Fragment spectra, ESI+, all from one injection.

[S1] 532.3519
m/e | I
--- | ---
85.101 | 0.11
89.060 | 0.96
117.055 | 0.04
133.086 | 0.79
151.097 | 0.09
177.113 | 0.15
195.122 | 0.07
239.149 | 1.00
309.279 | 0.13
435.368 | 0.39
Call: [M+NH4]+ of C24H50O9S; a weak lead is CCCCCCCCCCCCCCOCCOCCOCCOCCOCCOS(=O)(=O)O or something close to it. Estimated probability 0.56. Observed at 12.7 min.
Peak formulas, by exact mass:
85.101: C6H13+
89.060: C4H9O2+
133.086: C6H13O3+
151.097: C6H15O4+
177.113: C8H17O4+
195.122: C8H19O5+
239.149: C10H23O6+
435.368: C24H51O6+ (loss of H3NO3S)
Chance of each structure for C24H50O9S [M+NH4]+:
CCCCCCCCCCCCCCOCCOCCOCCOCCOCCOS(=O)(=O)O: 56%
not listed: 44%

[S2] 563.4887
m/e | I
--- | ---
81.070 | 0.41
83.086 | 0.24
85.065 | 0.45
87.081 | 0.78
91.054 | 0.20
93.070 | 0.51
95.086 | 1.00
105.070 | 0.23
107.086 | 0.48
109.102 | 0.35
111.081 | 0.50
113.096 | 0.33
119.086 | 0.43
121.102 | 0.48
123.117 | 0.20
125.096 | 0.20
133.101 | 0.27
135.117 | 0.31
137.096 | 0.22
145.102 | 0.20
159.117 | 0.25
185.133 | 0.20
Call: Tentative formulas, best first: C32H67O7+ (score 0.75, explains 100%). If right, neutral C32H66O7, [M+H]+. Assuming C32H67O7+: fragments: 185.133 C14H17+, 159.117 C12H15+, 145.102 C11H13+, 137.096 C9H13O+, 135.117 C10H15+, 133.101 C10H13+, 125.096 C8H13O+, 123.117 C9H15+, 121.102 C9H13+, 119.086 C9H11+, 113.096 C7H13O+, 111.081 C7H11O+, 109.102 C8H13+, 107.086 C8H11+, 105.070 C8H9+, 95.086 C7H11+, 93.070 C7H9+, 91.054 C7H7+, 87.081 C5H11O+, 85.065 C5H9O+, 83.086 C6H11+, 81.070 C6H9+. Observed at 12.7 min.

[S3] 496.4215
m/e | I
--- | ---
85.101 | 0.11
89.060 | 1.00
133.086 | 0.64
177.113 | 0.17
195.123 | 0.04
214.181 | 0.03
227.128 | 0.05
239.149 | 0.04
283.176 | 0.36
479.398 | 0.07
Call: Likely formula C26H54O7 ([M+NH4]+, ion C26H58NO7+). Estimated probability 0.90. Observed at 12.7 min.
Peak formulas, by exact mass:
85.101: C6H13+
195.123: C8H19O5+
227.128: C12H19O4+
283.176: C12H27O7+
Chance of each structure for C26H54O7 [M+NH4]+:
3,6,9,12,15,18-Hexaoxadotriacontan-1-ol, CCCCCCCCCCCCCCOCCOCCOCCOCCOCCOCCO: 30%
CCCCCCCCCCCCC(C)OCCOCCOCCOCCOCCOCCO (in silico): 7%
not listed: 63%

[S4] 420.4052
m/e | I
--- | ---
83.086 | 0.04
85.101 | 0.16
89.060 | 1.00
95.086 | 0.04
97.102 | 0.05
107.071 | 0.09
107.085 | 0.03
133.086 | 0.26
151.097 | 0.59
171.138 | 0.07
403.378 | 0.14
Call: [M+NH4]+ of C24H50O4; a weak lead is 2-[2-(2-octadecoxyethoxy)ethoxy]ethanol, CCCCCCCCCCCCCCCCCCOCCOCCOCCO or something close to it. Estimated probability 0.65. Observed at 12.7 min.
Peak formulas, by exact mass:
85.101: C6H13+
97.102: C7H13+
107.071: C4H11O3+
151.097: C6H15O4+
171.138: C10H19O2+
403.378: C24H51O4+ (loss of NH3)
Chance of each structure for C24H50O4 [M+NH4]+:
2-[2-(2-octadecoxyethoxy)ethoxy]ethanol, CCCCCCCCCCCCCCCCCCOCCOCCOCCO: 65%
CC(C)CCCCCCCCCCCCCCCOCCOCCOCCO (in silico): 3%
not listed: 32%

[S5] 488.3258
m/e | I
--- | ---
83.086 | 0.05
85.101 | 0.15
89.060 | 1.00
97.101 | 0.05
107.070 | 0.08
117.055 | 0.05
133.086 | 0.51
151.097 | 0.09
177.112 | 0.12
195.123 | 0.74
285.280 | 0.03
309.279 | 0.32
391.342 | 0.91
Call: Likely CCCCCCCCCCCCCCOCCOCCOCCOCCOS(=O)(=O)O or a close isomer (C22H46O8S, [M+NH4]+). Estimated probability 0.74. Observed at 12.8 min.
Peak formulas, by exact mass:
83.086: C6H11+
85.101: C6H13+
89.060: C4H9O2+
97.101: C7H13+
107.070: C4H11O3+
117.055: C5H9O3+
133.086: C6H13O3+
151.097: C6H15O4+
177.112: C8H17O4+
195.123: C8H19O5+
309.279: C20H37O2+ (loss of C2H13NO6S)
391.342: C22H47O5+ (loss of H3NO3S)
Chance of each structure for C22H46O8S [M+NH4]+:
CCCCCCCCCCCCCCOCCOCCOCCOCCOS(=O)(=O)O: 74%
not listed: 26%

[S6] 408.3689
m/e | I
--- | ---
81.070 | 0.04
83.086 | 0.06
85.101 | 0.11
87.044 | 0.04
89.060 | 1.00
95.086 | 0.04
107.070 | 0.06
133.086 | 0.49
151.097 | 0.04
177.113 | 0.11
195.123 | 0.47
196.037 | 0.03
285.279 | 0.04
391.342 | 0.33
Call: [M+NH4]+ of C22H46O5; a weak lead is 2-[2-[2-(2-tetradecoxyethoxy)ethoxy]ethoxy]ethanol, CCCCCCCCCCCCCCOCCOCCOCCOCCO or something close to it. Estimated probability 0.51. Observed at 12.9 min.
Peak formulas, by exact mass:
83.086: C6H11+
85.101: C6H13+
107.070: C4H11O3+
151.097: C6H15O4+
195.123: C8H19O5+
391.342: C22H47O5+ (loss of NH3)
Chance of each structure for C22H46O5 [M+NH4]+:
2-[2-[2-(2-tetradecoxyethoxy)ethoxy]ethoxy]ethanol, CCCCCCCCCCCCCCOCCOCCOCCOCCO: 40%
not listed: 60%

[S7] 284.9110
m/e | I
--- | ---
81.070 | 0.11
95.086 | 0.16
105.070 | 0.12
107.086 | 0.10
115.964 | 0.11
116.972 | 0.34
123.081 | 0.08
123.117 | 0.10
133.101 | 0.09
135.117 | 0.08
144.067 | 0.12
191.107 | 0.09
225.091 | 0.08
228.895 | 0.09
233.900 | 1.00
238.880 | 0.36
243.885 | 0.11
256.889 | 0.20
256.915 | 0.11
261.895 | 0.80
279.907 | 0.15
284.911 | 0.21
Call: Reads as inorganic or metal-containing ion. This scan alone may not settle the call. Estimated probability 0.78. Observed at 12.9 min.

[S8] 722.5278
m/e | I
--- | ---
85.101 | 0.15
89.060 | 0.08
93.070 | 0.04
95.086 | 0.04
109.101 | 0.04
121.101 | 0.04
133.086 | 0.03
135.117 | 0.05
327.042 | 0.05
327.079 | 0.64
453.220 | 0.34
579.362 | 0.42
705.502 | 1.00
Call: Tentative composition C45H73NO4P+. Estimated probability 0.51. Observed at 13.0 min.
Peak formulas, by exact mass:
85.101: C6H13+
135.117: C10H15+
327.079: C18H16O4P+
453.220: C27H34O4P+
579.362: C36H52O4P+ (loss of C9H21N)
705.502: C45H70O4P+ (loss of NH3)
Chance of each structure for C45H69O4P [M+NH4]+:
tris(4-nonylphenyl) phosphate, CCCCCCCCCc1ccc(OP(=O)(Oc2ccc(CCCCCCCCC)cc2)Oc2ccc(CCCCCCCCC)cc2)cc1: 20%
tris(2-nonylphenyl) phosphate, CCCCCCCCCc1ccccc1OP(=O)(Oc1ccccc1CCCCCCCCC)Oc1ccccc1CCCCCCCCC: 5%
(3-nonylphenyl) bis(4-nonylphenyl) phosphate, CCCCCCCCCc1ccc(OP(=O)(Oc2ccc(CCCCCCCCC)cc2)Oc2cccc(CCCCCCCCC)c2)cc1: 3%
CC(C)CCCCCCc1ccc(OP(=O)(Oc2ccc(CCCCCCC(C)C)cc2)Oc2ccc(CCCCCCC(C)C)cc2)cc1 (in silico): 3%
not listed: 69%

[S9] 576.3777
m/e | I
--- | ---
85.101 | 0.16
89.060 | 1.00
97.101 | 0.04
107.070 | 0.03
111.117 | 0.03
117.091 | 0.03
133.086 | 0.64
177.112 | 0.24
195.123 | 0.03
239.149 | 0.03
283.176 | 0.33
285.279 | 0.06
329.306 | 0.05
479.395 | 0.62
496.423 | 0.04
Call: [M+NH4]+ of C26H54O10S; a weak lead is CCCCCCCCCCCCCCOCCOCCOCCOCCOCCOCCOS(=O)(=O)O or something close to it. Estimated probability 0.53. Observed at 13.0 min.
Peak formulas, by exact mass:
85.101: C6H13+
89.060: C4H9O2+
133.086: C6H13O3+
177.112: C8H17O4+
283.176: C12H27O7+
285.279: C18H37O2+
329.306: C20H41O3+
479.395: C26H55O7+ (loss of H3NO3S)
Chance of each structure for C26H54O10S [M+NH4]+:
CCCCCCCCCCCCCCOCCOCCOCCOCCOCCOCCOS(=O)(=O)O: 53%
not listed: 47%

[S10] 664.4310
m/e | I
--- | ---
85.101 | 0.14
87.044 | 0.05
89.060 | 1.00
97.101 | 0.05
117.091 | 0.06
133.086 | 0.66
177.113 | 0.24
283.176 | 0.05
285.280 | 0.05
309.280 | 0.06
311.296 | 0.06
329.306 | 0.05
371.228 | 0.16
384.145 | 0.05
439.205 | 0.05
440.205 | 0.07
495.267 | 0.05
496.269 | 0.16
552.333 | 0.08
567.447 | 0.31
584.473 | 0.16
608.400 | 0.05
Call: [M+NH4]+ of C30H62O12S; a weak lead is CCCCCCCCCCCCCCOCCOCCOCCOCCOCCOCCOCCOCCOS(=O)(=O)O or something close to it. Estimated probability 0.68. Observed at 13.0 min.
Peak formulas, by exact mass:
85.101: C6H13+
87.044: C4H7O2+
89.060: C4H9O2+
97.101: C7H13+
117.091: C6H13O2+
133.086: C6H13O3+
177.113: C8H17O4+
283.176: C12H27O7+
285.280: C18H37O2+
309.280: C20H37O2+
311.296: C20H39O2+
329.306: C20H41O3+
371.228: C16H35O9+
567.447: C30H63O9+ (loss of H3NO3S)
Chance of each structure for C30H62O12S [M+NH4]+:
CCCCCCCCCCCCCCOCCOCCOCCOCCOCCOCCOCCOCCOS(=O)(=O)O: 68%
not listed: 32%

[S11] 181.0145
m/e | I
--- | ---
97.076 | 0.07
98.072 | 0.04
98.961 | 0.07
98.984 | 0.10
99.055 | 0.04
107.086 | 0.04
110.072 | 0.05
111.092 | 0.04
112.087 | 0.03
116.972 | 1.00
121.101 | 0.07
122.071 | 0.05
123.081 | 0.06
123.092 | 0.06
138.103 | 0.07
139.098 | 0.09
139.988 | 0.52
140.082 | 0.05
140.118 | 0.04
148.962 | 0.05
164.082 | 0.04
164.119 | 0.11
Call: Reads as inorganic or metal-containing ion. This scan alone may not settle the call. Estimated probability 0.78. Observed at 13.0 min.

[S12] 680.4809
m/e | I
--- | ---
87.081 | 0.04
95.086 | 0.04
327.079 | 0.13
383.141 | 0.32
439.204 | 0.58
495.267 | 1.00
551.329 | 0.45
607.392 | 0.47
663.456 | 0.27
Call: Likely Tris(2,4-di-tert-butylphenyl)phosphate, CC(C)(C)c1ccc(OP(=O)(Oc2ccc(C(C)(C)C)cc2C(C)(C)C)Oc2ccc(C(C)(C)C)cc2C(C)(C)C)c(C(C)(C)C)c1 (C42H63O4P, [M+NH4]+). Estimated probability 0.83. Observed at 13.0 min.
Peak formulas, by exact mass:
87.081: C5H11O+
327.079: C18H16O4P+
383.141: C22H24O4P+
439.204: C26H32O4P+
495.267: C30H40O4P+ (loss of C12H27N)
551.329: C34H48O4P+ (loss of C8H19N)
607.392: C38H56O4P+ (loss of C4H11N)
663.456: C42H64O4P+ (loss of NH3)
Chance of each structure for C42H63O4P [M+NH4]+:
Tris(2,4-di-tert-butylphenyl)phosphate, CC(C)(C)c1ccc(OP(=O)(Oc2ccc(C(C)(C)C)cc2C(C)(C)C)Oc2ccc(C(C)(C)C)cc2C(C)(C)C)c(C(C)(C)C)c1: 83%
not listed: 17%

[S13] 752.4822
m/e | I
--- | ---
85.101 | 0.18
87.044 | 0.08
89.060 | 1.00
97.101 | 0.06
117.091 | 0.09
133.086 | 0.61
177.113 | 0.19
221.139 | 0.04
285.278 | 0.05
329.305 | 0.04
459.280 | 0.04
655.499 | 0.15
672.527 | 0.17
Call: [M+NH4]+ of C34H70O14S; a weak lead is CCCCCCCCCCCCCCOCCOCCOCCOCCOCCOCCOCCOCCOCCOCCOS(=O)(=O)O or something close to it. Estimated probability 0.57. Observed at 13.1 min.
Peak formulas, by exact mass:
85.101: C6H13+
87.044: C4H7O2+
89.060: C4H9O2+
97.101: C7H13+
117.091: C6H13O2+
133.086: C6H13O3+
177.113: C8H17O4+
285.278: C18H37O2+
329.305: C20H41O3+
459.280: C20H43O11+
655.499: C34H71O11+ (loss of H3NO3S)
Chance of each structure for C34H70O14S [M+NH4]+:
CCCCCCCCCCCCCCOCCOCCOCCOCCOCCOCCOCCOCCOCCOCCOS(=O)(=O)O: 57%
not listed: 43%

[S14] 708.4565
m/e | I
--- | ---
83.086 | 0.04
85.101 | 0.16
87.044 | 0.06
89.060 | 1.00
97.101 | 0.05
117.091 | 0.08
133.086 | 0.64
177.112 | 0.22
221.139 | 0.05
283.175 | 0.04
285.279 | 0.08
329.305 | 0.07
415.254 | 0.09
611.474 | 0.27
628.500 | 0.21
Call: Likely formula C32H66O13S ([M+NH4]+, ion C32H70NO13S+). Estimated probability 0.86. Observed at 13.1 min.
Peak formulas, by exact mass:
85.101: C6H13+
87.044: C4H7O2+
89.060: C4H9O2+
97.101: C7H13+
117.091: C6H13O2+
133.086: C6H13O3+
177.112: C8H17O4+
221.139: C10H21O5+
285.279: C18H37O2+
329.305: C20H41O3+
415.254: C18H39O10+
611.474: C32H67O10+ (loss of H3NO3S)
Chance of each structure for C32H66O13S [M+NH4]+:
CCCCCCCCCCCCCCOCCOCCOCCOCCOCCOCCOCCOCCOCCOS(=O)(=O)O: 50%
not listed: 50%

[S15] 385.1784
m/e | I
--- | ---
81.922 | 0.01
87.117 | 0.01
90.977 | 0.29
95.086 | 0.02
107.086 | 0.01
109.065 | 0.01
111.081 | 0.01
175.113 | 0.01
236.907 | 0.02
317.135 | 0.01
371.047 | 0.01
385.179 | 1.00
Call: Fragments with one fitting formula: 111.081 C7H11O+, 107.086 C8H11+, 95.086 C7H11+. Observed at 13.1 min.

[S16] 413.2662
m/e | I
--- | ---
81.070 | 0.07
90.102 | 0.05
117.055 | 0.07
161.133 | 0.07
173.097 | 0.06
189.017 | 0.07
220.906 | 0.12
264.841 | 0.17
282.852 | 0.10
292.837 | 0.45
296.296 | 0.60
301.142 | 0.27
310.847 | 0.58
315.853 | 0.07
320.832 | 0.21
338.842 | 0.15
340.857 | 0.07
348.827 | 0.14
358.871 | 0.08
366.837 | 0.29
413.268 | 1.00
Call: The ion is C24H38NaO4+. This scan alone may not settle the call. Some main peaks are unassigned, so the spectrum may be mixed. Observed at 13.1 min.

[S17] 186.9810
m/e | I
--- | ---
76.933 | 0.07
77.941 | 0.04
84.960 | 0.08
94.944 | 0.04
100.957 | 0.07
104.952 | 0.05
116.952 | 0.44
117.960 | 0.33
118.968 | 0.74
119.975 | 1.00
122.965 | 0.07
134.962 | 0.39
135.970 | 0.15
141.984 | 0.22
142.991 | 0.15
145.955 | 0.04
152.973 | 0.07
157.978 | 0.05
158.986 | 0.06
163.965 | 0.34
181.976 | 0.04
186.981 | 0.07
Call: Reads as inorganic or metal-containing ion. Estimated probability 0.80. Observed at 13.1 min.

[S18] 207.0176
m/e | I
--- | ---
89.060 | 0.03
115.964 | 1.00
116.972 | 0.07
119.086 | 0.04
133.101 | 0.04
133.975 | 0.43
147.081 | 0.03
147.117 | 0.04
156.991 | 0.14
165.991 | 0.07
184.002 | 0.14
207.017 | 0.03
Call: Reads as inorganic or metal-containing ion. This scan alone may not settle the call. Estimated probability 0.78. Observed at 13.1 min.

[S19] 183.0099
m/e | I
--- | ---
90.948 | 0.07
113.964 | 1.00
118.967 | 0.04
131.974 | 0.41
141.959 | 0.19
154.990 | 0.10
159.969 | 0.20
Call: Reads as inorganic or metal-containing ion. Estimated probability 0.80. Observed at 13.1 min.

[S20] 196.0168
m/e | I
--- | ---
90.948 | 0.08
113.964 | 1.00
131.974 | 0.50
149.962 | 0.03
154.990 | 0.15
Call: Reads as inorganic or metal-containing ion. Estimated probability 0.80. Observed at 13.1 min.

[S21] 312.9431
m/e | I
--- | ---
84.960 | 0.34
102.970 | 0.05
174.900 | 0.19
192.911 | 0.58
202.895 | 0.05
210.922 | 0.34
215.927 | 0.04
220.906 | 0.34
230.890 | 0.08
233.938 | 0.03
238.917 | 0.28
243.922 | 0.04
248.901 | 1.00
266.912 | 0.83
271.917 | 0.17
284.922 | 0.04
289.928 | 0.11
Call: Reads as inorganic or metal-containing ion. Estimated probability 0.80. Observed at 13.2 min.

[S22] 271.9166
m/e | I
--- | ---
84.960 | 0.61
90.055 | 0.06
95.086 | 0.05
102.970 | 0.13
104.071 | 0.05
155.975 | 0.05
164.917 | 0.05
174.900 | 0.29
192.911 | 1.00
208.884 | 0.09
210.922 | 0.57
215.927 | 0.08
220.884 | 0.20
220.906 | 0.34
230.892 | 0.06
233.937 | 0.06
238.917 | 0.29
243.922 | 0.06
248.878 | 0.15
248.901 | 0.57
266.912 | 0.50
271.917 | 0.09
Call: Reads as inorganic or metal-containing ion. Estimated probability 0.80. Observed at 13.2 min.

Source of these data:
Source given for the study: environmental samples
Instrument: Q Exactive
Preparation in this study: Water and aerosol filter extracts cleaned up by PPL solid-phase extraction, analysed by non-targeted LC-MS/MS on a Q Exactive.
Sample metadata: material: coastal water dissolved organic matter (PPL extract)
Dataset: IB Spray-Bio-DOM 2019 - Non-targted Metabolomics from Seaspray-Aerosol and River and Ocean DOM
